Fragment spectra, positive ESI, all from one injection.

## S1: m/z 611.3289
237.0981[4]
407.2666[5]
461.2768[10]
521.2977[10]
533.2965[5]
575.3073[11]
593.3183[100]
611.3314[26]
Precursor loses H2O to 593.3183, 2 H2O to 575.3073. Candidate ion formulas, none certain: C34H47N2O8+ (score 0.86, explains 100%). If right, neutral C34H46N2O8, [M+H]+. Assuming C34H47N2O8+: assigned ions: 593.3183 C34H45N2O7+, 575.3073 C34H43N2O6+, 533.2965 C32H41N2O5+, 521.2977 C31H41N2O5+, 461.2768 C29H37N2O3+, 407.2666 C26H35N2O2+. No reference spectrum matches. RT = 527 s

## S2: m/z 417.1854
81.0695[12] <C6H9+>
95.0849[5] <C7H11+>
107.0848[5] <C8H11+>
109.0641[16] <C7H9O+>
109.1004[7] <C8H13+>
110.0674[7]
119.0847[4] <C9H11+>
121.1004[4] <C9H13+>
126.0905[10]
127.0939[6]
133.1002[5] <C10H13+>
275.0871[6] <C13H16NaO5+>
399.3283[4]
417.1851[100] <precursor>
Tentative composition C21H30NaO7+. (p = 0.58). RT = 533 s

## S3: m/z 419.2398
79.0539[4] <C6H7+>
81.0695[17] <C6H9+>
95.0849[4] <C7H11+>
107.0848[29] <C8H11+>
109.0641[8] <C7H9O+>
109.1004[6] <C8H13+>
111.1161[23] <C8H15+>
125.0953[100] <C8H13O+>
129.1265[13] <C8H17O+>
149.0224[17] <C8H5O3+>
Tentative composition C24H35O6+. (p = 0.85). RT = 538 s

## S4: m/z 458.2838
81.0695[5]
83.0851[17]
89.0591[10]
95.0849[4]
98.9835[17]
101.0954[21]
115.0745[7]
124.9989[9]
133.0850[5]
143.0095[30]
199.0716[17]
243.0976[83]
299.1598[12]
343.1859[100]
Low-mass fragments fit 115.0745 C6H11O2+, 101.0954 C6H13O+, 89.0591 C4H9O2+, 83.0851 C6H11+, 81.0695 C6H9+. No confident formula. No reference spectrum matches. RT = 550 s

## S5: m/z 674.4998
99.0798[7] <C6H11O+>
101.0954[6] <C6H13O+>
115.0746[19] <C6H11O2+>
117.0902[100] <C6H13O2+>
175.1317[41] <C9H19O3+>
233.1733[14] <C12H25O4+>
[M+NH4]+ of C33H68O12, probably PPG (11), CC(O)COC(C)COC(C)COC(C)COC(C)COC(C)COC(C)COC(C)COC(C)COC(C)COC(C)CO. Class: Organooxygen compounds. (p = 0.71). RT = 552 s.
Candidates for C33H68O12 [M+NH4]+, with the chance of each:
  0.71 PPG (11), CC(O)COC(C)COC(C)COC(C)COC(C)COC(C)COC(C)COC(C)COC(C)COC(C)COC(C)CO
  0.29 not listed

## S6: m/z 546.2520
149.0700[12] <C8H9N2O+>
167.0804[18] <C8H11N2O2+>
175.0491[17] <C9H7N2O2+>
193.0595[100] <C9H9N2O3+>
211.0699[11] <C9H11N2O4+>
221.1272[16] <C12H17N2O2+>
247.1062[47] <C13H15N2O3+>
265.1166[25] <C13H17N2O4+>
337.1740[4] <C17H25N2O5+>
413.1792[19] <C21H25N4O5+>
529.2259[9] <C26H33N4O8+ (NH3 lost)>
C26H36N5O8+; most likely C26H32N4O8 as [M+NH4]+. No structure assigned. Class: Benzene and substituted derivatives. (p = 0.84). RT = 539 s

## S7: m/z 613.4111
103.0747[16] <C5H11O2+>
115.0747[5] <C6H11O2+>
117.0902[16] <C6H13O2+>
131.0694[100] <C6H11O3+>
175.1317[5] <C9H19O3+>
189.1109[4] <C9H17O4+>
Tentative composition C30H61O12+. (p = 0.84). RT = 536 s

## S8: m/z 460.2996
83.0851[30] <C6H11+>
98.9835[32] <H4O4P+>
101.0954[43] <C6H13O+>
124.9990[16] <C2H6O4P+>
143.0095[75] <C2H8O5P+>
197.0561[14] <C6H14O5P+>
199.0716[96] <C6H16O5P+>
243.0977[92] <C8H20O6P+>
297.1442[64]
299.1599[44] <C12H28O6P+>
315.1545[32] <C12H28O7P+>
343.1859[30] <C14H32O7P+>
397.2322[31] <C18H38O7P+ (C2H9NO lost)>
415.2430[100] <C18H40O8P+ (C2H7N lost)>
C20H47NO8P+; most likely C20H43O8P as [M+NH4]+. No structure assigned. (p = 0.78). RT = 523 s

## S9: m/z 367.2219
97.1005[17] <C7H13+>
112.9989[100] <CH6O4P+>
125.0951[52] <C8H13O+>
143.1056[19] <C8H15O2+>
Tentative composition C17H36O6P+. (p = 0.85). RT = 547 s

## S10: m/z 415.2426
83.0851[34] <C6H11+>
95.0849[6] <C7H11+>
98.9835[33] <H4O4P+>
101.0954[46] <C6H13O+>
109.1005[7] <C8H13+>
119.0848[10] <C9H11+>
124.9990[54] <C2H6O4P+>
143.0094[36] <C2H8O5P+>
199.0716[100] <C6H16O5P+>
215.0664[7] <C6H16O6P+>
225.0872[18] <C8H18O5P+>
243.0973[18] <C8H20O6P+>
299.1598[34] <C12H28O6P+>
315.1543[15] <C12H28O7P+>
Likely bis(2-butoxyethyl) 2-(3-hydroxybutoxy)ethyl phosphate, CCCCOCCOP(=O)(OCCOCCCC)OCCOCCC(C)O or a close isomer (C18H39O8P, [M+H]+). Class: Organic phosphoric acids and derivatives. (p = 0.80). RT = 552 s

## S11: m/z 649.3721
93.0693[4] <C7H9+>
95.0487[4] <C6H7O+>
107.0848[4] <C8H11+>
109.1006[5] <C8H13+>
119.0847[4] <C9H11+>
121.1004[5] <C9H13+>
145.1004[4] <C11H13+>
151.0743[5] <C9H11O2+>
163.1106[4] <C11H15O+>
167.1057[5] <C10H15O2+>
221.1512[4] <C14H21O2+>
505.3314[45] <C24H50NaO9+>
577.3520[44] <C27H54NaO11+ (C3H4O2 lost)>
649.3729[100] <precursor>
Tentative composition C30H58NaO13+. (p = 0.54). RT = 534 s

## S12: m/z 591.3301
81.0695[3] <C6H9+>
93.0692[3] <C7H9+>
95.0850[2] <C7H11+>
109.1004[3] <C8H13+>
149.0950[2] <C10H13O+>
447.2900[57] <C21H44NaO8+>
519.3106[47] <C24H48NaO10+ (C3H4O2 lost)>
591.3316[100] <precursor>
Tentative composition C27H52NaO12+. (p = 0.68). RT = 526 s

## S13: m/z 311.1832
111.0433[5] <C6H7O2+>
127.1108[5] <C8H15O+>
153.0535[9] <C8H9O3+>
191.1052[5] <C12H15O2+>
209.1158[100] <C12H17O3+>
237.1105[80] <C13H17O4+ (C4H10O lost)>
255.1208[16] <C13H19O5+ (C4H8 lost)>
293.1727[7] <C17H25O4+ (H2O lost)>
311.1836[5] <precursor>
C17H27O5+; most likely C17H26O5 as [M+H]+. No structure assigned. (p = 0.88). RT = 540 s

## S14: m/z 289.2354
81.0694[38] <C6H9+>
93.0693[31] <C7H9+>
95.0849[54] <C7H11+>
107.0848[44] <C8H11+>
109.0641[33] <C7H9O+>
109.1005[51] <C8H13+>
119.0846[33] <C9H11+>
121.1003[38] <C9H13+>
133.1001[34] <C10H13+>
145.1006[39] <C11H13+>
145.1212[100] <C8H17O2+>
159.1157[31]
229.1572[30]
271.1675[66]
Tentative composition C16H33O4+. (p = 0.59). RT = 538 s

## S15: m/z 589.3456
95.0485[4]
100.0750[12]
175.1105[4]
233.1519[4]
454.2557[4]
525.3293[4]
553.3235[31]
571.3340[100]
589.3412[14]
Precursor loses H2O to 571.3340, 2 H2O to 553.3235. Candidate ion formulas, none certain: C32H49N2O8+ (score 0.69, explains 96%). If right, neutral C32H48N2O8, [M+H]+. Assuming C32H49N2O8+: fragment formulas: 571.3340 C32H47N2O7+, 553.3235 C32H45N2O6+, 525.3293 C31H45N2O5+, 454.2557 C27H36NO5+, 233.1519 C15H21O2+, 175.1105 C12H15O+, 100.0750 C5H10NO+, 95.0485 C6H7O+. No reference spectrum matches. RT = 546 s

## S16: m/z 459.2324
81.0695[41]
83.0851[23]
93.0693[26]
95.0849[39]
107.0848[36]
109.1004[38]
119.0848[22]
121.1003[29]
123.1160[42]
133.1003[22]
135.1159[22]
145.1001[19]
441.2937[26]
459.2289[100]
Low-mass fragments fit 145.1001 C11H13+, 135.1159 C10H15+, 133.1003 C10H13+, 123.1160 C9H15+, 121.1003 C9H13+, 119.0848 C9H11+, 109.1004 C8H13+, 107.0848 C8H11+, 95.0849 C7H11+, 93.0693 C7H9+, 83.0851 C6H11+, 81.0695 C6H9+. Candidate ion formulas, none certain: C19H40O10P+ (score 0.14, explains 91%). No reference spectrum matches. RT = 522 s

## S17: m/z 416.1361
79.0539[11] <C6H7+>
81.0695[54] <C6H9+>
83.0851[8] <C6H11+>
109.0641[100] <C7H9O+>
126.0905[86] <C7H12NO+>
133.1002[12] <C10H13+>
159.0794[13] <C11H11O+>
161.0950[16] <C11H13O+>
166.0852[15] <C9H12NO2+>
195.0557[23] <C11H12ClO+>
223.0507[13] <C12H12ClO2+>
269.1517[10] <C18H21O2+>
305.1282[16] <C18H22ClO2+>
416.1358[20] <precursor>
Tentative composition C20H28Cl2NO4+. (p = 0.62). RT = 533 s

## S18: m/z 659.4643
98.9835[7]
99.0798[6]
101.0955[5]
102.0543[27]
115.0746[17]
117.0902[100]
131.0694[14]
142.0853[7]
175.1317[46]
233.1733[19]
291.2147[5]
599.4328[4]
Low-mass fragments fit 142.0853 C7H12NO2+, 131.0694 C6H11O3+, 117.0902 C6H13O2+, 115.0746 C6H11O2+, 102.0543 C4H8NO2+, 101.0955 C6H13O+, 99.0798 C6H11O+. No confident formula. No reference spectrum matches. RT = 530 s

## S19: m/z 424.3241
81.0695[15] <C6H9+>
85.0643[6] <C5H9O+>
95.0849[5] <C7H11+>
97.0642[9] <C6H9O+>
99.0798[39] <C6H11O+>
101.0954[12] <C6H13O+>
115.0746[33] <C6H11O2+>
117.0902[22] <C6H13O2+>
157.1214[100] <C9H17O2+>
175.1319[9] <C9H19O3+>
215.1628[9] <C12H23O3+>
233.1731[6] <C12H25O4+>
389.2869[5] <C21H41O6+ (H2O + NH3 lost)>
407.2973[10] <C21H43O7+ (NH3 lost)>
[M+NH4]+ of C21H42O7; a weak lead is C=CCOCC(C)OCC(C)OCC(C)OCC(C)OCC(C)OCC(C)O or something close to it. Class: Organooxygen compounds. (p = 0.50). RT = 528 s.
Candidates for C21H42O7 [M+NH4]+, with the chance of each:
  0.41 C=CCOCC(C)OCC(C)OCC(C)OCC(C)OCC(C)OCC(C)O
  0.59 not listed

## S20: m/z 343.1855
81.0694[5] <C6H9+>
83.0851[52] <C6H11+>
89.0591[12] <C4H9O2+>
98.9835[100] <H4O4P+>
101.0954[63] <C6H13O+>
107.0844[5] <C8H11+>
109.1004[6] <C8H13+>
124.9990[34] <C2H6O4P+>
143.0094[92] <C2H8O5P+>
169.0251[6] <C4H10O5P+>
187.0353[10] <C4H12O6P+>
199.0716[31] <C6H16O5P+>
243.0976[100] <C8H20O6P+>
343.1860[23] <precursor>
[M+H]+ of C14H31O7P; a weak lead is bis(2-butoxyethyl) 2-hydroxyethyl phosphate, CCCCOCCOP(=O)(OCCO)OCCOCCCC or something close to it. Class: Organic phosphoric acids and derivatives. (p = 0.52). RT = 549 s.
Candidates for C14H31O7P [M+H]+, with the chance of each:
  0.37 bis(2-butoxyethyl) 2-hydroxyethyl phosphate, CCCCOCCOP(=O)(OCCO)OCCOCCCC
  0.05 CCCCOCCOCCOP(=O)(O)OCCOCCCC (in silico)
  0.58 not listed

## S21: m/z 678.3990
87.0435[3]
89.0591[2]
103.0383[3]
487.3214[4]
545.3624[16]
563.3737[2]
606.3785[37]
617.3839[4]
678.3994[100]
Low-mass fragments fit 103.0383 C4H7O3+, 87.0435 C4H7O2+. No confident formula. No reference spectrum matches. RT = 537 s

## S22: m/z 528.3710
85.0644[4] <C5H9O+>
87.0435[45] <C4H7O2+>
117.0902[21] <C6H13O2+>
145.0850[100] <C7H13O3+>
175.1319[9] <C9H19O3+>
203.1259[5] <C10H19O4+>
510.2785[5]
C25H54NO10+; most likely C25H50O10 as [M+NH4]+. No structure assigned. (p = 0.82). RT = 536 s

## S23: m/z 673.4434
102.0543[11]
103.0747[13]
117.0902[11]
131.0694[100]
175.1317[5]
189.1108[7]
Low-mass fragments fit 131.0694 C6H11O3+, 117.0902 C6H13O2+, 103.0747 C5H11O2+, 102.0543 C4H8NO2+. Candidate ion formulas, none certain: C31H65N2O13+ (score 0.17, explains 95%). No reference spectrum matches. RT = 534 s

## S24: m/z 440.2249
81.0695[15] <C6H9+>
83.0851[12] <C6H11+>
95.0849[9] <C7H11+>
97.1006[39] <C7H13+>
101.0591[15] <C5H9O2+>
107.0848[10] <C8H11+>
109.1005[14] <C8H13+>
115.0746[36] <C6H11O2+>
125.0953[61] <C8H13O+>
127.1109[14] <C8H15O+>
128.1143[8]
143.1058[100] <C8H15O2+>
149.0225[28] <C8H5O3+>
167.0328[9] <C8H7O4+>
C22H34NO8+; most likely C22H30O8 as [M+NH4]+. No structure assigned. (p = 0.90). RT = 541 s

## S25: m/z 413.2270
83.0850[27] <C6H11+>
89.0591[6] <C4H9O2+>
98.9834[47] <H4O4P+>
101.0953[35] <C6H13O+>
115.0745[13] <C6H11O2+>
124.9989[18] <C2H6O4P+>
143.0094[54] <C2H8O5P+>
169.0249[4] <C4H10O5P+>
187.0352[6] <C4H12O6P+>
199.0715[29] <C6H16O5P+>
243.0975[100] <C8H20O6P+>
299.1598[9] <C12H28O6P+>
343.1857[38] <C14H32O7P+ (C4H6O lost)>
C18H38O8P+; most likely C18H37O8P as [M+H]+. No structure assigned. Class: Organic phosphoric acids and derivatives. (p = 0.88). RT = 547 s.
Candidates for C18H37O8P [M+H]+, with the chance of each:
  0.07 bis(2-butoxyethyl) 2-(4-oxobutoxy)ethyl phosphate, CCCCOCCOP(=O)(OCCOCCCC)OCCOCCCC=O
  0.07 CCCCOCCOP(=O)(OCCOCCCC)OCCOCCC(C)=O (in silico)
  0.86 not listed

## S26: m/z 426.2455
97.0641[6] <C6H9O+>
111.1161[86] <C8H15+>
115.0746[96] <C6H11O2+>
129.1264[100] <C8H17O+>
133.0850[6] <C6H13O3+>
149.0223[75] <C8H5O3+>
167.0327[26] <C8H7O4+>
C22H36NO7+; most likely C22H32O7 as [M+NH4]+. No structure assigned. (p = 0.87). RT = 548 s

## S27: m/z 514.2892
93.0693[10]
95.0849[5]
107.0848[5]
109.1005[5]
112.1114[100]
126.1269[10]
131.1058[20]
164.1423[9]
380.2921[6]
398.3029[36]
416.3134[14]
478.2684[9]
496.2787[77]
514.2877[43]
Precursor loses H2O to 496.2787, H3PO4 to 416.3134. Low-mass fragments fit 164.1423 C11H18N+, 131.1058 C7H15O2+, 126.1269 C8H16N+, 112.1114 C7H14N+, 95.0849 C7H11+, 93.0693 C7H9+. Candidate ion formulas, none certain: C31H41NNaO4+ (score 0.18, explains 92%). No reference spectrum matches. RT = 536 s

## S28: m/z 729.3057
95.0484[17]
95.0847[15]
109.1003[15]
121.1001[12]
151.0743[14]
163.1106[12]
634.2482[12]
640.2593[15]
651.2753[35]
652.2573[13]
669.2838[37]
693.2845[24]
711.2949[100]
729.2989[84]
Precursor loses H2O to 711.2949, 2 H2O to 693.2845, C2H4O2 to 669.2838. Candidate ion formulas, none certain: C37H44F3N4O8+ (score 0.72, explains 96%); C37H46N4NaO10+ (score 0.27, explains 96%). If right, neutral C37H43F3N4O8, [M+H]+. Assuming C37H44F3N4O8+: peaks explained: 711.2949 C37H42F3N4O7+, 693.2845 C37H40F3N4O6+, 669.2838 C35H40F3N4O6+, 652.2573 C35H37F3N3O6+, 651.2753 C35H38F3N4O5+, 640.2593 C34H37F3N3O6+, 634.2482 C35H35F3N3O5+, 163.1106 C11H15O+, 151.0743 C9H11O2+, 121.1001 C9H13+, 109.1003 C8H13+, 95.0847 C7H11+, 95.0484 C6H7O+. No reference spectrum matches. RT = 523 s

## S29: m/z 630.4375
103.0747[10] <C5H11O2+>
115.0745[12] <C6H11O2+>
117.0902[32] <C6H13O2+>
131.0694[100] <C6H11O3+>
175.1317[15] <C9H19O3+>
189.1107[13] <C9H17O4+>
233.1729[5] <C12H25O4+>
247.1522[4] <C12H23O5+>
C30H64NO12+; most likely C30H60O12 as [M+NH4]+. No structure assigned. A better scan would help confirm this. (p = 0.83). RT = 551 s

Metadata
Source given for the study: environmental samples
Instrument: Q Exactive
Time: time point B
Bloom: 2
Setting: BEAST 2018 mesocosm experiment
Material: sea spray aerosol
Project: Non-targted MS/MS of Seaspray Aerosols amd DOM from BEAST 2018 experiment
Keywords: DOM, Seaspray, Aerosol
MassIVE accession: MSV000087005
